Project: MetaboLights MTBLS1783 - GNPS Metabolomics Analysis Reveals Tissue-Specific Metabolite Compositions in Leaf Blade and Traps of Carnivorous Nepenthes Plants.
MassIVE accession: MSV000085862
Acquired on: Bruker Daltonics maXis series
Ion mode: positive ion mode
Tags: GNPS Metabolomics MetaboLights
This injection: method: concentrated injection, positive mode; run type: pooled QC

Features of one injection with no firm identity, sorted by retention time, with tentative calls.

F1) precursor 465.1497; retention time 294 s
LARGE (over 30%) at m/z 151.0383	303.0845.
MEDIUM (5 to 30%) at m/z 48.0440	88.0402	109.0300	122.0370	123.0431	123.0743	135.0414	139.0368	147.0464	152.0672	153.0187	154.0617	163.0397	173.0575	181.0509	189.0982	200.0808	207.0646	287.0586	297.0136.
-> Ion formula probably C24H26NaO8+. (p = 0.59).
Peak assignments: 207.0646: C11H11O4+; 200.0808: C11H13NaO2+•; 173.0575: C9H10NaO2+; 153.0187: C7H5O4+; 151.0383: C8H7O3+; 139.0368: C5H8NaO3+; 135.0414: C6H8NaO2+; 123.0431: C7H7O2+

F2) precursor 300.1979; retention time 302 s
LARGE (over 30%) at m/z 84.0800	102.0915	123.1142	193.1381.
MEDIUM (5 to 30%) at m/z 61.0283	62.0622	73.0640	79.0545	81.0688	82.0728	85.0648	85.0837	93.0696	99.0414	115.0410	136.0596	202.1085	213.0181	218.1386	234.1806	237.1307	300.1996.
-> Low-mass fragments fit 102.0915 C5H12NO+, 93.0696 C7H9+, 85.0648 C5H9O+, 84.0800 C5H10N+, 79.0545 C6H7+, 61.0283 C2H5O2+. Commonly read as 84.0800 (lysine or pipecolate immonium), though other structures fit.

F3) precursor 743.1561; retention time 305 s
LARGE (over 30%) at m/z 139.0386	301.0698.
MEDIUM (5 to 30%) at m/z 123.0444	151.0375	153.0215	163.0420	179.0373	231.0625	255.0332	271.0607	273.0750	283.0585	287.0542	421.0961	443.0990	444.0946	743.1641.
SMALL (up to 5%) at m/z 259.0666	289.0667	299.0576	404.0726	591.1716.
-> Ion formula probably C36H32NaO16+. This scan alone may not settle the call. (p = 0.77).
Peak assignments: 743.1641: C36H32NaO16+ (precursor); 301.0698: C16H13O6+; 299.0576: C7H16NaO11+; 289.0667: C13H14NaO6+; 287.0542: C15H11O6+; 283.0585: C16H11O5+; 273.0750: C15H13O5+; 271.0607: C15H11O5+; 259.0666: C7H15O10+; 255.0332: C7H11O10+; 231.0625: C11H12NaO4+; 139.0386: C7H7O3+; 123.0444: C7H7O2+

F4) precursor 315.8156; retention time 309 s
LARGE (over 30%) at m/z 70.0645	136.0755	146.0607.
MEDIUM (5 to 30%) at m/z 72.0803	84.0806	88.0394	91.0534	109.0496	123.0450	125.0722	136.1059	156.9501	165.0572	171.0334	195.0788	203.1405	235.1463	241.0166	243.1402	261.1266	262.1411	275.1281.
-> Low-mass fragments fit 109.0496 C3H9O4+, 91.0534 C7H7+, 88.0394 C3H6NO2+, 84.0806 C5H10N+, 72.0803 C4H10N+, 70.0645 C4H8N+. Commonly read as 91.0534 (benzyl or tropylium), 84.0806 (lysine or pipecolate immonium), 70.0645 (proline immonium), though other structures fit.

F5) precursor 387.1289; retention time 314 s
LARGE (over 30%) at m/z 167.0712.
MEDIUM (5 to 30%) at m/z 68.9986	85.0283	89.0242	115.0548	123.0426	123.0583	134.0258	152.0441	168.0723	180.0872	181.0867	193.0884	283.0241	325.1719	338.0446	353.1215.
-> Ion formula probably C17H23O10+. This scan alone may not settle the call.

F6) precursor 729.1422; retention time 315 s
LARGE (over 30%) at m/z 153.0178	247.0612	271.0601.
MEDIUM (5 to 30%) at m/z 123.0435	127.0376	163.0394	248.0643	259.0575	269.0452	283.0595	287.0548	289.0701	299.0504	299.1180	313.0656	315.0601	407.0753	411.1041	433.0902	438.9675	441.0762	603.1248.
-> Likely formula C37H28O16 ([M+H]+, ion C37H29O16+). (p = 0.77).
Peak assignments: 433.0902: C24H17O8+; 407.0753: C22H15O8+; 289.0701: C15H13O6+; 287.0548: C15H11O6+; 283.0595: C16H11O5+; 271.0601: C15H11O5+; 163.0394: C9H7O3+; 153.0178: C7H5O4+; 123.0435: C7H7O2+

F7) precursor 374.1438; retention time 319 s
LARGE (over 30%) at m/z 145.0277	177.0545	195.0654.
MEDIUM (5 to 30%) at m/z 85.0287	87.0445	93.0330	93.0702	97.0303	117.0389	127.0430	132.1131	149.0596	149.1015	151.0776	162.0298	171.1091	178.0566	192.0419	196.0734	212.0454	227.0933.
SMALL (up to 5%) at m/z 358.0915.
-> [M+NH4]+ of C16H20O9; a weak lead is COc1cc(C=CC(=O)O)ccc1OC1OC(CO)C(O)C(O)C1O or something close to it. Likely class: Organooxygen compounds. (p = 0.52).
Peak assignments: 195.0654: C10H11O4+; 177.0545: C10H9O3+; 149.0596: C9H9O2+; 145.0277: C9H5O2+; 93.0702: C7H9+; 93.0330: C6H5O+; 87.0445: C4H7O2+; 85.0287: C4H5O2+
Candidates for C16H20O9 [M+NH4]+, with the chance of each: 0.39 COc1cc(C=CC(=O)O)ccc1OC1OC(CO)C(O)C(O)C1O; 0.12 Feruloyl Hexoside, COc1cc(C=CC(=O)OC2OC(CO)C(O)C(O)C2O)ccc1O; 0.49 something else

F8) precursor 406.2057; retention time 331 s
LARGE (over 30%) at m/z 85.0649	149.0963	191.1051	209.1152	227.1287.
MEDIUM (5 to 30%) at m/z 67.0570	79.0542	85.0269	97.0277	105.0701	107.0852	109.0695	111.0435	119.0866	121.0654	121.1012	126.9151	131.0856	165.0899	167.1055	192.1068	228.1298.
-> The ion is C18H32NO9+. This scan alone may not settle the call.
